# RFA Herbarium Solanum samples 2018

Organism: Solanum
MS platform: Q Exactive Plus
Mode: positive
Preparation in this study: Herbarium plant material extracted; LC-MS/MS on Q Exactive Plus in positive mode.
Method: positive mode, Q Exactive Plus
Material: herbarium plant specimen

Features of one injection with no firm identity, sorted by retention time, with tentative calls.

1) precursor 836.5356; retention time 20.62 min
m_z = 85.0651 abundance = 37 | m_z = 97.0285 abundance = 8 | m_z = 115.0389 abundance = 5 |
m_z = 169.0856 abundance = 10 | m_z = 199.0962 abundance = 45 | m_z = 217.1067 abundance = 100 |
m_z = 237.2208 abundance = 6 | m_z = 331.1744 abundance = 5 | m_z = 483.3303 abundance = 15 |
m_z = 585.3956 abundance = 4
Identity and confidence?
Small ions: 97.0285 C5H5O2+, 85.0651 C5H9O+.

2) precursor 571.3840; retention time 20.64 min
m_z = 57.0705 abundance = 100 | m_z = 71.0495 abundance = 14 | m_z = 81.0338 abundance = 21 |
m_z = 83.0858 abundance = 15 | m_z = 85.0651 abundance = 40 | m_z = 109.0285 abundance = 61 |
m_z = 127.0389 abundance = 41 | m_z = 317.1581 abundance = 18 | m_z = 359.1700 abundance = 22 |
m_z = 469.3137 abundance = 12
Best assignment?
Ion formula probably C31H55O9+. Estimated probability 0.74.
Peak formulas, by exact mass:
- 57.0705 = C4H9+
- 71.0495 = C4H7O+
- 81.0338 = C5H5O+
- 83.0858 = C6H11+
- 85.0651 = C5H9O+
- 109.0285 = C6H5O2+
- 127.0389 = C6H7O3+
- 359.1700 = C17H27O8+

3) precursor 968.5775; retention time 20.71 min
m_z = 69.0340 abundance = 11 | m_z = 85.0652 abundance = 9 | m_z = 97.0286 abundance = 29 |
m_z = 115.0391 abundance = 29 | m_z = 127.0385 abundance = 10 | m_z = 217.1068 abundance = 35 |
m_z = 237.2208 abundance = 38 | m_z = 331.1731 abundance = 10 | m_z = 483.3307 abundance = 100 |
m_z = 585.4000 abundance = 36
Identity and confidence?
Likely formula C47H82O19 ([M+NH4]+, ion C47H86NO19+). Estimated probability 0.74.
Peak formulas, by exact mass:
- 69.0340 = C4H5O+
- 85.0652 = C5H9O+
- 97.0286 = C5H5O2+
- 115.0391 = C5H7O3+
- 127.0385 = C6H7O3+
- 217.1068 = C10H17O5+
- 237.2208 = C16H29O+
- 483.3307 = C27H47O7+
- 585.4000 = C32H57O9+

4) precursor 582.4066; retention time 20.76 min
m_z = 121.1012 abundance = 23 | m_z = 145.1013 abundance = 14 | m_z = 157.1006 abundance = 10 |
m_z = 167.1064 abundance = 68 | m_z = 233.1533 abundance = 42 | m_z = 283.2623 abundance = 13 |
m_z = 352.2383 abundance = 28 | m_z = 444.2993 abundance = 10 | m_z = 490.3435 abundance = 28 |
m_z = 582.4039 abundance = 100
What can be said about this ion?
Small ions: 157.1006 C12H13+, 145.1013 C11H13+, 121.1012 C9H13+.

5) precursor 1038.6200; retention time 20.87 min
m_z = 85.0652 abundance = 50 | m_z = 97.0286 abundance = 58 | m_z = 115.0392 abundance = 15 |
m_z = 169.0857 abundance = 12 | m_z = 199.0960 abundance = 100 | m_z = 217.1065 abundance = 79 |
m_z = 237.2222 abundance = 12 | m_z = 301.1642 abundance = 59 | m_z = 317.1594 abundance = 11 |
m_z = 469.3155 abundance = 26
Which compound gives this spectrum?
Small ions: 115.0392 C5H7O3+, 97.0286 C5H5O2+, 85.0652 C5H9O+.

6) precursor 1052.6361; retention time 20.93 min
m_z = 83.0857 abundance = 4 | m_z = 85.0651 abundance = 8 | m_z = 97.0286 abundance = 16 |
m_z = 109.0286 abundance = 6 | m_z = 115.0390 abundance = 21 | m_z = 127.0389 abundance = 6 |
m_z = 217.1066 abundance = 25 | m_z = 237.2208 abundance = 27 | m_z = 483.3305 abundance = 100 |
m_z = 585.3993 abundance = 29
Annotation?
Small ions: 127.0389 C6H7O3+, 115.0390 C5H7O3+, 109.0286 C6H5O2+, 97.0286 C5H5O2+, 85.0651 C5H9O+.

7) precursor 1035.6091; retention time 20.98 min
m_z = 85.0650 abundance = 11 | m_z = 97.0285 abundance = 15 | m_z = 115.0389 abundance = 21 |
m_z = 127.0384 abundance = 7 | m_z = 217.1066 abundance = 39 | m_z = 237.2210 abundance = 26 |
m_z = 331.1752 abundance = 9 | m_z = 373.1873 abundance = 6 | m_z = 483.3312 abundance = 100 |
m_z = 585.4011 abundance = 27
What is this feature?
Small ions: 127.0384 C6H7O3+, 115.0389 C5H7O3+, 97.0285 C5H5O2+, 85.0650 C5H9O+.

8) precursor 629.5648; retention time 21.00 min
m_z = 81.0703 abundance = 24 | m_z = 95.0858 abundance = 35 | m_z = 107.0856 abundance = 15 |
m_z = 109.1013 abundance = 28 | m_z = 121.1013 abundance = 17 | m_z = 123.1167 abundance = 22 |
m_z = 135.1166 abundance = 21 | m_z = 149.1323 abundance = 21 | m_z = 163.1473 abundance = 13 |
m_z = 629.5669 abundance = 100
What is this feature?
Candidate ion formulas, none certain: C45H73O+ (87% of fragment height). The first would be C45H72O as [M+H]+. If C45H73O+: assigned ions: 163.1473 C12H19+, 149.1323 C11H17+, 135.1166 C10H15+, 123.1167 C9H15+, 121.1013 C9H13+, 109.1013 C8H13+, 107.0856 C8H11+, 95.0858 C7H11+, 81.0703 C6H9+.

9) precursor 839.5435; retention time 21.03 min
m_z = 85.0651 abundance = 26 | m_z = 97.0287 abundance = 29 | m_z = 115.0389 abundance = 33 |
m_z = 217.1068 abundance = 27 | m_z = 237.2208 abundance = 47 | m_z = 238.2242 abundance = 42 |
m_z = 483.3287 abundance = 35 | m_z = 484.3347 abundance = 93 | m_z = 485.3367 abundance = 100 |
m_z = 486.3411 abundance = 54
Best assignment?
Small ions: 115.0389 C5H7O3+, 97.0287 C5H5O2+, 85.0651 C5H9O+.

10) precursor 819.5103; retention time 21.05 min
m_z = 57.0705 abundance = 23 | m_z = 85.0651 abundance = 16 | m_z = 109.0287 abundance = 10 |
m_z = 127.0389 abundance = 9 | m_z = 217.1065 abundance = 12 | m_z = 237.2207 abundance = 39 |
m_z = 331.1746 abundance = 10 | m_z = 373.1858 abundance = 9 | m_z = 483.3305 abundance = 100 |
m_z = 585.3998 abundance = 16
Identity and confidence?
Small ions: 127.0389 C6H7O3+, 109.0287 C6H5O2+, 85.0651 C5H9O+.

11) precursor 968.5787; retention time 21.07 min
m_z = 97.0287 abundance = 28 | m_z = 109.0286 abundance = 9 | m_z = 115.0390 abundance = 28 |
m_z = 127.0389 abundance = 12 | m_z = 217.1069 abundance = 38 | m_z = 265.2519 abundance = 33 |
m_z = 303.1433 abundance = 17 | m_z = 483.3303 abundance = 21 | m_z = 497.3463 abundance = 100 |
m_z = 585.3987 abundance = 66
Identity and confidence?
Ion formula probably C47H86NO19+. A better scan would help confirm this. Estimated probability 0.72.
Peak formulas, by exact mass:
- 97.0287 = C5H5O2+
- 109.0286 = C6H5O2+
- 115.0390 = C5H7O3+
- 127.0389 = C6H7O3+
- 217.1069 = C10H17O5+
- 265.2519 = C18H33O+
- 303.1433 = C14H23O7+
- 483.3303 = C27H47O7+
- 497.3463 = C28H49O7+
- 585.3987 = C32H57O9+

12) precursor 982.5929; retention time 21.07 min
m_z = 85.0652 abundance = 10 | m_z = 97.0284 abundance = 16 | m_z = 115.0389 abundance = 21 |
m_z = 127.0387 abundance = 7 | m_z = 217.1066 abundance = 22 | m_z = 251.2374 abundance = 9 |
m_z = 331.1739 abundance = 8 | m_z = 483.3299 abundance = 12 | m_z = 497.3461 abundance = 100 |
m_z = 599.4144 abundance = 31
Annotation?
Small ions: 127.0387 C6H7O3+, 115.0389 C5H7O3+, 97.0284 C5H5O2+, 85.0652 C5H9O+.

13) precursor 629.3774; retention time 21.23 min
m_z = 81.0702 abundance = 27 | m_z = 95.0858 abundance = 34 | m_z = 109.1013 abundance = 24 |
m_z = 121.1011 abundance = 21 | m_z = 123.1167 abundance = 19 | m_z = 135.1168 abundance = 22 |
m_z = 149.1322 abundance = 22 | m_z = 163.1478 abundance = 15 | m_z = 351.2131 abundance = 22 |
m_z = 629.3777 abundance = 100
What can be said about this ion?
Ion formula probably C38H50N3O5+. The selected precursor is its M+1 isotope peak. Estimated probability 0.51.

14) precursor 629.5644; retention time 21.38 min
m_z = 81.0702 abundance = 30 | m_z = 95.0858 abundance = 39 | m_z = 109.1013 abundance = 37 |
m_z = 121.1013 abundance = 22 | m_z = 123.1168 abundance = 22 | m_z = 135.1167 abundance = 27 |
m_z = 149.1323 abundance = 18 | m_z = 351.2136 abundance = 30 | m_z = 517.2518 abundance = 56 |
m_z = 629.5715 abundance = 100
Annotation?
Small ions: 149.1323 C11H17+, 135.1167 C10H15+, 123.1168 C9H15+, 121.1013 C9H13+, 109.1013 C8H13+, 95.0858 C7H11+, 81.0702 C6H9+.

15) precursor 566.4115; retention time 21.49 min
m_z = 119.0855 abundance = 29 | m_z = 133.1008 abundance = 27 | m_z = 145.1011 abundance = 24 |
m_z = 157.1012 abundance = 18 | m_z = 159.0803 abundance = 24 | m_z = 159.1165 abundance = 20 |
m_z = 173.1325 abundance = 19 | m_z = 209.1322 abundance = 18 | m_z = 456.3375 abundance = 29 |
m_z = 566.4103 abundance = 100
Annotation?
Small ions: 173.1325 C13H17+, 159.1165 C12H15+, 157.1012 C12H13+, 145.1011 C11H13+, 133.1008 C10H13+, 119.0855 C9H11+. Candidate ion formulas, none certain: C36H57NO2P+ (100% of fragment height).
